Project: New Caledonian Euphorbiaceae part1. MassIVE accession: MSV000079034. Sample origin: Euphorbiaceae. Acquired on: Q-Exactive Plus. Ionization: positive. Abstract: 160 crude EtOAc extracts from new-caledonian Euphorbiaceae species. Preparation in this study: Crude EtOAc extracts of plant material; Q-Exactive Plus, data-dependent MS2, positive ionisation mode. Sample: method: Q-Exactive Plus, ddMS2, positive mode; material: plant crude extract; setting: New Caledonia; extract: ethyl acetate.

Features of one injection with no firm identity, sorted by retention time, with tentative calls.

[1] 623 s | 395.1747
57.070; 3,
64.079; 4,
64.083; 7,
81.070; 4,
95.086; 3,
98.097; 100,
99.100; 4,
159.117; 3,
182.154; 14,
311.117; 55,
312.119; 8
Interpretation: By mass alone: 98.097 C6H12N+. Formula: undetermined. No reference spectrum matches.

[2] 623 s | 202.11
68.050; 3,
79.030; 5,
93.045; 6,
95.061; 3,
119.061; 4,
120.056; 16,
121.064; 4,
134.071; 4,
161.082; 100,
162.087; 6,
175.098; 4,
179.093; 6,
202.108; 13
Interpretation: By mass alone: 161.082 C8H9N4+, 120.056 C6H6N3+, 93.045 C5H5N2+, 79.030 C4H3N2+. Formula: undetermined. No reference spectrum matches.

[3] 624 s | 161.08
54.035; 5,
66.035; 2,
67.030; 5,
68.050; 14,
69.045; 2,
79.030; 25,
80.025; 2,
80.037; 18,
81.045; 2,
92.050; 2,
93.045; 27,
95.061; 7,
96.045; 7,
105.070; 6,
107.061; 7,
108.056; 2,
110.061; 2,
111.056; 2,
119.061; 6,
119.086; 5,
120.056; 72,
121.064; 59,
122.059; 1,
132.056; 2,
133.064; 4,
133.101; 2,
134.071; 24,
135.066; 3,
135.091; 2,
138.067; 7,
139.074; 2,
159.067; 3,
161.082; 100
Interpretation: By mass alone: 107.061 C6H7N2+, 96.045 C5H6NO+, 95.061 C5H7N2+, 93.045 C5H5N2+, 79.030 C4H3N2+, 68.050 C4H6N+, 67.030 C3H3N2+. Formula: undetermined. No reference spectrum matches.

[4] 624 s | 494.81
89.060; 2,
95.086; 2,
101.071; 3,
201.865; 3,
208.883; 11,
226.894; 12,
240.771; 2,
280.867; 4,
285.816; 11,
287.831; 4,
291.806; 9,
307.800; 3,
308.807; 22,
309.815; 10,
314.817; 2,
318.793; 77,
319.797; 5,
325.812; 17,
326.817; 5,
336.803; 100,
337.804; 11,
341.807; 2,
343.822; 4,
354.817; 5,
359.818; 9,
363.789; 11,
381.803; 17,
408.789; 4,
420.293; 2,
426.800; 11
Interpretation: Reads as inorganic or metal-containing ion. Confidence 0.80.

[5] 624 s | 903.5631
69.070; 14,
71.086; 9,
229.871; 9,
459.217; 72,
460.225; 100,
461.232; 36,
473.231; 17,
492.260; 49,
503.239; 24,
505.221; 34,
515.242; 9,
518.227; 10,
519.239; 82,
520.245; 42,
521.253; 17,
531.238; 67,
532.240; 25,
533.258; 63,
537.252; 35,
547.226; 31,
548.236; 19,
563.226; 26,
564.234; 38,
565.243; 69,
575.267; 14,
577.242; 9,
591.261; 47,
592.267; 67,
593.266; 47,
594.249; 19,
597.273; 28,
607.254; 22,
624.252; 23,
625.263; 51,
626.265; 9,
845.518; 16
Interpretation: By mass alone: 71.086 C5H11+, 69.070 C5H9+. Formula: undetermined. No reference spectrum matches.

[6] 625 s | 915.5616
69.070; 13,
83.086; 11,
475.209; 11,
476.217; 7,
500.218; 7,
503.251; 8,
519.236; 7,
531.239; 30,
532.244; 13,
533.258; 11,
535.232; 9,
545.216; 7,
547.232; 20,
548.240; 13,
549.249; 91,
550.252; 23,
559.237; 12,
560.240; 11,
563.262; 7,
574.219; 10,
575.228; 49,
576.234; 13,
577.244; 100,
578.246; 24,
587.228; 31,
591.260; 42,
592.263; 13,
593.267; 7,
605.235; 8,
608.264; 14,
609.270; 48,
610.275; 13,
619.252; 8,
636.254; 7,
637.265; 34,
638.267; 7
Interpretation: By mass alone: 83.086 C6H11+, 69.070 C5H9+. Formula: undetermined. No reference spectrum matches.

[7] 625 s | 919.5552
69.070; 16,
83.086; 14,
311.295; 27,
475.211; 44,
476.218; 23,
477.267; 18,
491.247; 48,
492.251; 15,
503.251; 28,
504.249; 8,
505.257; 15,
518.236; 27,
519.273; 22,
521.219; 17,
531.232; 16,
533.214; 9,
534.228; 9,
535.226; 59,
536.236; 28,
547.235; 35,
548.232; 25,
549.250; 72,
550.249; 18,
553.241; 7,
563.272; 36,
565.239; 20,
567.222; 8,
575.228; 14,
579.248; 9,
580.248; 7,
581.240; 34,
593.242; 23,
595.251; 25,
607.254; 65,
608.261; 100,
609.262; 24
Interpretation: By mass alone: 83.086 C6H11+, 69.070 C5H9+. Formula: undetermined. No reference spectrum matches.

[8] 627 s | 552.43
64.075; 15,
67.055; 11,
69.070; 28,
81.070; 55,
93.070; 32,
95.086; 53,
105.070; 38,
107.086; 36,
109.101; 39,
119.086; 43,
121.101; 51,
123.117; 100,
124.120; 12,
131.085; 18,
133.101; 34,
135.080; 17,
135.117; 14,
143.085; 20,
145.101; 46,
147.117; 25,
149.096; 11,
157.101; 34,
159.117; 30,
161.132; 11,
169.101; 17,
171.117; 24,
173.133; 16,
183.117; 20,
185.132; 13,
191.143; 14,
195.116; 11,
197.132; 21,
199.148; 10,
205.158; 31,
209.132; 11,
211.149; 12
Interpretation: By mass alone: 173.133 C13H17+, 171.117 C13H15+, 169.101 C13H13+, 159.117 C12H15+, 157.101 C12H13+, 147.117 C11H15+, 145.101 C11H13+, 135.117 C10H15+, 133.101 C10H13+, 131.085 C10H11+, 123.117 C9H15+, 121.101 C9H13+, 119.086 C9H11+, 109.101 C8H13+, 107.086 C8H11+, 105.070 C8H9+, 95.086 C7H11+, 93.070 C7H9+, 81.070 C6H9+, 69.070 C5H9+, 67.055 C5H7+. Formula: undetermined. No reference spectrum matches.

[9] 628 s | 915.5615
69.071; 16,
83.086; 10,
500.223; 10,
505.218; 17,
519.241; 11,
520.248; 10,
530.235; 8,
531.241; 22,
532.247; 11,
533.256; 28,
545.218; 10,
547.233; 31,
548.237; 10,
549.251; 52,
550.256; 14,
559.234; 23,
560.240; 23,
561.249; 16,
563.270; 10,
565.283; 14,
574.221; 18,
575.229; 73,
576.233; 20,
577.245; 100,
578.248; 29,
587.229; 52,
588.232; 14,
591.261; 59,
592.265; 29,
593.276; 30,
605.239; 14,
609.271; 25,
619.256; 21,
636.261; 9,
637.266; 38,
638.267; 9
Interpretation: By mass alone: 83.086 C6H11+, 69.071 C5H9+. Formula: undetermined. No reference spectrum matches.

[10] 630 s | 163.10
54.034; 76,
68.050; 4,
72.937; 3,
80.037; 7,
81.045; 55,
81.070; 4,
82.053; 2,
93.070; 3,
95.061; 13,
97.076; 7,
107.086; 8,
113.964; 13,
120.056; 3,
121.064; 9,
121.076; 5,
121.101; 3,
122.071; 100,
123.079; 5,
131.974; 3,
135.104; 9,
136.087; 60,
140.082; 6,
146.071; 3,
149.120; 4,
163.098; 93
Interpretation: By mass alone: 107.086 C8H11+, 95.061 C5H7N2+, 81.045 C4H5N2+, 54.034 C3H4N+. Formula: undetermined. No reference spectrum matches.

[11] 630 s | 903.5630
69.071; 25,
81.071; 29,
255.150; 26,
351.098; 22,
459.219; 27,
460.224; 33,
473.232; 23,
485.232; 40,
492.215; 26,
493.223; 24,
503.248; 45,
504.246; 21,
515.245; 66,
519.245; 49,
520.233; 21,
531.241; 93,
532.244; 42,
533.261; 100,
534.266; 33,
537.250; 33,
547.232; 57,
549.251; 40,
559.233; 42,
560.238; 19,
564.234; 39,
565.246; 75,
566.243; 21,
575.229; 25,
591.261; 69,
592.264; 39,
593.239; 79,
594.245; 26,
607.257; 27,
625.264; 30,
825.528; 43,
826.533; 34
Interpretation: By mass alone: 81.071 C6H9+, 69.071 C5H9+. Formula: undetermined. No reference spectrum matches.

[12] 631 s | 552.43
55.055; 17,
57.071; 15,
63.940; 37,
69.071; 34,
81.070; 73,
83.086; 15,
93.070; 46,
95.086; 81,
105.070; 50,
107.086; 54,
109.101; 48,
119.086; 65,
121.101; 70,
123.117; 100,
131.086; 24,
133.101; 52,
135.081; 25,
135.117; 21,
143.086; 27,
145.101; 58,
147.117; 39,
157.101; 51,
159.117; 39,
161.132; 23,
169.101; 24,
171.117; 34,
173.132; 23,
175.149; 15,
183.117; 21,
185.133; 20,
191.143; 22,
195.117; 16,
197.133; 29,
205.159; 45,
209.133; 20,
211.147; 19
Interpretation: By mass alone: 173.132 C13H17+, 171.117 C13H15+, 169.101 C13H13+, 161.132 C12H17+, 159.117 C12H15+, 157.101 C12H13+, 147.117 C11H15+, 145.101 C11H13+, 143.086 C11H11+, 135.117 C10H15+, 135.081 C9H11O+, 133.101 C10H13+, 131.086 C10H11+, 123.117 C9H15+, 121.101 C9H13+, 119.086 C9H11+, 109.101 C8H13+, 107.086 C8H11+, 105.070 C8H9+, 95.086 C7H11+, 93.070 C7H9+, 83.086 C6H11+, 81.070 C6H9+, 69.071 C5H9+. Formula: undetermined. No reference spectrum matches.

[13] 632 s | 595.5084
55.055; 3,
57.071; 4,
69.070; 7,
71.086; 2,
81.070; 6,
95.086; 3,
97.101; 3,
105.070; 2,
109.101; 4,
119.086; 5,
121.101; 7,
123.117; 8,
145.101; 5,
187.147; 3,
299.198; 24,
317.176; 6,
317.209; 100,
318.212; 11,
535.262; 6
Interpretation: By mass alone: 123.117 C9H15+, 121.101 C9H13+, 119.086 C9H11+, 81.070 C6H9+, 69.070 C5H9+. Formula: undetermined. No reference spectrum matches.

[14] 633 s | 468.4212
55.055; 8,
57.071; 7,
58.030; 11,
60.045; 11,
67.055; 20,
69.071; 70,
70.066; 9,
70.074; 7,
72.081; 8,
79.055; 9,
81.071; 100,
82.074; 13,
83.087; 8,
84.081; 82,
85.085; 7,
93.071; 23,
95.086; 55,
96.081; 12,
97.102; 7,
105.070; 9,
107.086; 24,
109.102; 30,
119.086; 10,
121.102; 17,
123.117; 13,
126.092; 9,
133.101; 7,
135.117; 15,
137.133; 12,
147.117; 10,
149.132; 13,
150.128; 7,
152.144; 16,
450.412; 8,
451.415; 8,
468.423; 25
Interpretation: By mass alone: 152.144 C10H18N+, 150.128 C10H16N+, 149.132 C11H17+, 147.117 C11H15+, 137.133 C10H17+, 135.117 C10H15+, 133.101 C10H13+, 123.117 C9H15+, 121.102 C9H13+, 119.086 C9H11+, 109.102 C8H13+, 107.086 C8H11+, 105.070 C8H9+, 97.102 C7H13+, 96.081 C6H10N+, 95.086 C7H11+, 93.071 C7H9+, 84.081 C5H10N+, 81.071 C6H9+, 79.055 C6H7+, 72.081 C4H10N+. Commonly read as 84.081 (lysine or pipecolate immonium), though other structures fit. Formula: undetermined. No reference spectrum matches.

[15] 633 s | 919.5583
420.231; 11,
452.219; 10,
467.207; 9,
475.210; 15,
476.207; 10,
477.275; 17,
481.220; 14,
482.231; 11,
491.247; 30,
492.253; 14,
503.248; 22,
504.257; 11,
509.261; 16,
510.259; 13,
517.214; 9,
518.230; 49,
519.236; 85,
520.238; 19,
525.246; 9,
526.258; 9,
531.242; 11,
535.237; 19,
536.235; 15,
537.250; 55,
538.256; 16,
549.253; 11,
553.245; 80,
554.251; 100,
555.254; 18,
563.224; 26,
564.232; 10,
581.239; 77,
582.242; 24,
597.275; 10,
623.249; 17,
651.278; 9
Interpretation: Formula: undetermined. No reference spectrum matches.

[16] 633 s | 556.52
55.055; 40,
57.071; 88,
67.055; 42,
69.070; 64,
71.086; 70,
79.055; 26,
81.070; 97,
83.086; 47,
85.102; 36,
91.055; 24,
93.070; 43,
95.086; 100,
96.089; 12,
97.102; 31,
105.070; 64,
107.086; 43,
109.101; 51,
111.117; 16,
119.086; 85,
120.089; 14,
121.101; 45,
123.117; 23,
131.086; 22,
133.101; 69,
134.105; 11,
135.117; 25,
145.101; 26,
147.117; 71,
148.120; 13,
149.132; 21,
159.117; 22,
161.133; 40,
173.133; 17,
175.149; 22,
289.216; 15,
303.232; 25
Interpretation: By mass alone: 173.133 C13H17+, 161.133 C12H17+, 159.117 C12H15+, 149.132 C11H17+, 147.117 C11H15+, 145.101 C11H13+, 135.117 C10H15+, 133.101 C10H13+, 131.086 C10H11+, 123.117 C9H15+, 121.101 C9H13+, 119.086 C9H11+, 111.117 C8H15+, 109.101 C8H13+, 107.086 C8H11+, 105.070 C8H9+, 97.102 C7H13+, 95.086 C7H11+, 93.070 C7H9+, 91.055 C7H7+, 85.102 C6H13+, 83.086 C6H11+, 81.070 C6H9+, 79.055 C6H7+, 71.086 C5H11+, 69.070 C5H9+, 67.055 C5H7+, 57.071 C4H9+, 55.055 C4H7+. Commonly read as 91.055 (benzyl or tropylium), though other structures fit. Formula: undetermined. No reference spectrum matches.
